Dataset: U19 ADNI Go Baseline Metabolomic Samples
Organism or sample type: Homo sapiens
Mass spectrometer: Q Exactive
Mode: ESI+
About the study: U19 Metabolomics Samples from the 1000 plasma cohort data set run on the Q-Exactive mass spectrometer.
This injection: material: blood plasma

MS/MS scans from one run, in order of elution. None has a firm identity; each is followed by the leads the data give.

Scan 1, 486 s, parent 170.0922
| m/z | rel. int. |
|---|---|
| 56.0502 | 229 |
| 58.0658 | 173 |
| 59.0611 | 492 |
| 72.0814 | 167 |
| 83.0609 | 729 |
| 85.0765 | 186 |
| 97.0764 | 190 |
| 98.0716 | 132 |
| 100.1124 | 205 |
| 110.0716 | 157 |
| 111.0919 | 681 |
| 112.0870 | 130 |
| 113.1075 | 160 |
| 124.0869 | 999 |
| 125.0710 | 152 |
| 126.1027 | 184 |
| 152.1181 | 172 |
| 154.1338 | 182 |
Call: Likely formula C7H11N3O2 ([M+H]+, ion C7H12N3O2+).
Annotated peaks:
  126.1027 C6H12N3+
  125.0710 C6H9N2O+
  124.0869 C6H10N3+
  112.0870 C5H10N3+
  111.0919 C6H11N2+
  110.0716 C5H8N3+
  98.0716 C4H8N3+
  97.0764 C5H9N2+
  85.0765 C4H9N2+
  83.0609 C4H7N2+
  72.0814 C4H10N+
  59.0611 C2H7N2+
  58.0658 C3H8N+
  56.0502 C3H6N+
Ranked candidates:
  1-Methyl-L-histidine, Cn1cnc(CC(N)C(=O)O)c1 as [M+H]+: 6%
  3-methylhistidine, C[n+]1c[nH]cc1CC(N)C(=O)O as [M+H]+: 6%
  2-(1H-imidazol-5-ylmethylamino)propanoic acid, CC(NCc1cnc[nH]1)C(=O)O as [M+H]+: 4%
  something else: 84%

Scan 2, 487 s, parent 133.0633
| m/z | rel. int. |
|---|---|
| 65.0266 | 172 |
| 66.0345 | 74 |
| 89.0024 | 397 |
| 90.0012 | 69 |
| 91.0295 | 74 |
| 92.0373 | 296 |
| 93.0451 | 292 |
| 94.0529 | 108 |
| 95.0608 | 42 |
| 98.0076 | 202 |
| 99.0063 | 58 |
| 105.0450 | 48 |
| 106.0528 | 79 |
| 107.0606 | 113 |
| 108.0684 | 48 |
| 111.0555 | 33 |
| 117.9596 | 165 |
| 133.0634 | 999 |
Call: Neutral losses: HCN to 106.0528. Fragments with one fitting formula: 105.0450 C6H5N2+, 95.0608 C5H7N2+, 93.0451 C5H5N2+, 91.0295 C5H3N2+.

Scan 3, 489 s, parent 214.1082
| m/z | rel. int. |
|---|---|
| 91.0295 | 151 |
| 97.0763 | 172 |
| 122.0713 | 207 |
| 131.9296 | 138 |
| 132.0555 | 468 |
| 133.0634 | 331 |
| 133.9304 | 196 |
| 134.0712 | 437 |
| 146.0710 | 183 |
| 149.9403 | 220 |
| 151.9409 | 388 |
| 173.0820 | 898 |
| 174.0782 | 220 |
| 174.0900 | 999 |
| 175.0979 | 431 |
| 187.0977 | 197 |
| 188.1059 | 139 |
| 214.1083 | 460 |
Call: Composition C11H12N5+; not identified further. A better scan would help confirm this.
Annotated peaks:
  214.1083 C11H12N5+ (precursor)
  188.1059 C10H12N4+•
  187.0977 C10H11N4+
  175.0979 C9H11N4+
  174.0900 C9H10N4+•
  174.0782 C8H8N5+
  173.0820 C9H9N4+
  146.0710 C8H8N3+
  134.0712 C7H8N3+
  133.0634 C7H7N3+•
  132.0555 C7H6N3+
  122.0713 C6H8N3+
  97.0763 C5H9N2+
  91.0295 C5H3N2+

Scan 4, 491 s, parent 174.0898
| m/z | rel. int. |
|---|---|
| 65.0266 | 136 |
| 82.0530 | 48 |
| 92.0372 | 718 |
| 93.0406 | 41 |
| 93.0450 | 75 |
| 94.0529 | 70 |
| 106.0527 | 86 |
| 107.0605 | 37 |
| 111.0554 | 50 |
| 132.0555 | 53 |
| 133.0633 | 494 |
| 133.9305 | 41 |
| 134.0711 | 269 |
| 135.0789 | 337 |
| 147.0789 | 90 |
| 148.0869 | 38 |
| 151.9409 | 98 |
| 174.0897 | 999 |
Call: Neutral losses: HCN to 147.0789. Fragments with one fitting formula: 134.0711 C7H8N3+, 132.0555 C7H6N3+, 107.0605 C6H7N2+.

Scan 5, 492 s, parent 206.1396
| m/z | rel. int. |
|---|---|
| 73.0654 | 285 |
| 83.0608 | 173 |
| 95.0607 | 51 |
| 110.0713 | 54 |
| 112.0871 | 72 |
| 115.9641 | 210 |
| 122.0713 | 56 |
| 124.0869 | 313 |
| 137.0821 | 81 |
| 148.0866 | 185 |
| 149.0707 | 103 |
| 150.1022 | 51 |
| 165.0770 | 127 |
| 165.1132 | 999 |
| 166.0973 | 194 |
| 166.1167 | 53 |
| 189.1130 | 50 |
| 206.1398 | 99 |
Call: Composition C10H16N5+; not identified further. A better scan would help confirm this.
Annotated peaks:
  206.1398 C10H16N5+ (precursor)
  189.1130 C10H13N4+
  165.1132 C8H13N4+
  150.1022 C8H12N3+
  148.0866 C8H10N3+
  137.0821 C6H9N4+
  124.0869 C6H10N3+
  122.0713 C6H8N3+
  112.0871 C5H10N3+
  110.0713 C5H8N3+
  95.0607 C5H7N2+
  83.0608 C4H7N2+

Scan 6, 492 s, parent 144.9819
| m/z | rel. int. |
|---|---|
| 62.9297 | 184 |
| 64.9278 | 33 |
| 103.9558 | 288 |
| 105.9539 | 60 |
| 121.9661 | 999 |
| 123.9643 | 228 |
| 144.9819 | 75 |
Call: Likely inorganic or metal-containing ion.

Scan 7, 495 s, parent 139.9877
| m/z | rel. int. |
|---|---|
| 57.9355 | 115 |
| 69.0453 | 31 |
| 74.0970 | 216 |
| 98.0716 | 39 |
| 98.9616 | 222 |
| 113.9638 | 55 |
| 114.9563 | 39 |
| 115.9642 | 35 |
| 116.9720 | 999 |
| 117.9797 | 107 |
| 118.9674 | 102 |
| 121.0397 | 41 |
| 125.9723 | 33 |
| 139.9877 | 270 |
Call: Likely inorganic or metal-containing ion.

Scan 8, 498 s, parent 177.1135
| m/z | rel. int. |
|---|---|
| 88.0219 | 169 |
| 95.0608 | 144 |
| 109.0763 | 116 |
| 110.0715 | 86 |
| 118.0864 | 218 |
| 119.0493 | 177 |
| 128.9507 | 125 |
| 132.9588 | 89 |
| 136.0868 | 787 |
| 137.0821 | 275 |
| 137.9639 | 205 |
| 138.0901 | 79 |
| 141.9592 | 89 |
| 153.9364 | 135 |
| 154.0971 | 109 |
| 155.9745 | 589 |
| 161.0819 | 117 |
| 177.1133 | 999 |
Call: Best ion formula, uncertain: C9H13N4+.

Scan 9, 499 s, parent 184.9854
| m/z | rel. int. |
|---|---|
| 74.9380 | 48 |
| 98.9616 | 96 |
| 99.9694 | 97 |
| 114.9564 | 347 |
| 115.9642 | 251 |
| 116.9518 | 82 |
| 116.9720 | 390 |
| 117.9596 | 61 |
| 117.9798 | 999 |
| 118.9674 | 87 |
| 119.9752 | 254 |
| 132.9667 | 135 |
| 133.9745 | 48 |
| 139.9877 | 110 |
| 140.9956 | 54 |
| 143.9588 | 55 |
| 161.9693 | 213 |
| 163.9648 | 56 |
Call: Likely inorganic or metal-containing ion.

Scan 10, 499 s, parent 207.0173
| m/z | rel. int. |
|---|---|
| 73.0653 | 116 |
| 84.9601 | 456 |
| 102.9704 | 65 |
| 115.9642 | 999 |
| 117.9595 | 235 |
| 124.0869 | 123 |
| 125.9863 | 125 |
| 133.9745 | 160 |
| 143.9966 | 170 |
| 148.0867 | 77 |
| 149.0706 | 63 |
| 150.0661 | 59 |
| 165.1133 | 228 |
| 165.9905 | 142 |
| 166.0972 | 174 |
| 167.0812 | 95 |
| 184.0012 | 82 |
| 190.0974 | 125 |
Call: Likely inorganic or metal-containing ion. A better scan would help confirm this.

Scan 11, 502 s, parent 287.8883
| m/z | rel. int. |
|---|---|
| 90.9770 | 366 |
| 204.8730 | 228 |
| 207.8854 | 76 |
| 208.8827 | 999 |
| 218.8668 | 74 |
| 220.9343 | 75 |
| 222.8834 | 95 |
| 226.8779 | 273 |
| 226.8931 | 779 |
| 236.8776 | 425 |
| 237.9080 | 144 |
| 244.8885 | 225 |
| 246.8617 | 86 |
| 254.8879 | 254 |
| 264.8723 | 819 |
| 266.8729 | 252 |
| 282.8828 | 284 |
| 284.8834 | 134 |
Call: Likely inorganic or metal-containing ion.

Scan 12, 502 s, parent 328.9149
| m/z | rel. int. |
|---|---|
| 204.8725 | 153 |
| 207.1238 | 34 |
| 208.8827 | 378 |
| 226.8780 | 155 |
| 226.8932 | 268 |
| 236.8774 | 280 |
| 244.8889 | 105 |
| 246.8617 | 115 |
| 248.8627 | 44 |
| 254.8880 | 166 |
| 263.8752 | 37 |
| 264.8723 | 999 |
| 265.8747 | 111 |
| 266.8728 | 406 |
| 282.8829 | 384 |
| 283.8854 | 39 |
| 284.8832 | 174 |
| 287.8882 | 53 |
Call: Likely inorganic or metal-containing ion.

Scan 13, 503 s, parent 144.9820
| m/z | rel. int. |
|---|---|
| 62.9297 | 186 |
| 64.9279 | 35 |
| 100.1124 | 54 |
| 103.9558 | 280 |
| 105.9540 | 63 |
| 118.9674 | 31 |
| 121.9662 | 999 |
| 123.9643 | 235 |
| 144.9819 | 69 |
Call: Likely inorganic or metal-containing ion.

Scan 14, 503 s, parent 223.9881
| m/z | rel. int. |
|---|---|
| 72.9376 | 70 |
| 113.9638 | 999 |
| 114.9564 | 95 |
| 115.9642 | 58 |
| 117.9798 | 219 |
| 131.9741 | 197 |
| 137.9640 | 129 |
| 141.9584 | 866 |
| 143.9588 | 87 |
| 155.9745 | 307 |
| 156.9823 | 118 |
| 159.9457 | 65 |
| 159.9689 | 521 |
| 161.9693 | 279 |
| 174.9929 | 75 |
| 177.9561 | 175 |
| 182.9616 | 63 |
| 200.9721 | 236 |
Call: Likely inorganic or metal-containing ion.

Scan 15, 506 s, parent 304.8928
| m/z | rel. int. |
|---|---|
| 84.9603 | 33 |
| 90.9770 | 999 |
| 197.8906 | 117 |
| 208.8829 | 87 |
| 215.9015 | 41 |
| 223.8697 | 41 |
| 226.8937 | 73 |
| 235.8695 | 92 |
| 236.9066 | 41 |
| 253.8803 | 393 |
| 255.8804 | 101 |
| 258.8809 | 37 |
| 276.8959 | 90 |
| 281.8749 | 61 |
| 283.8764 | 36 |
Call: Likely inorganic or metal-containing ion.
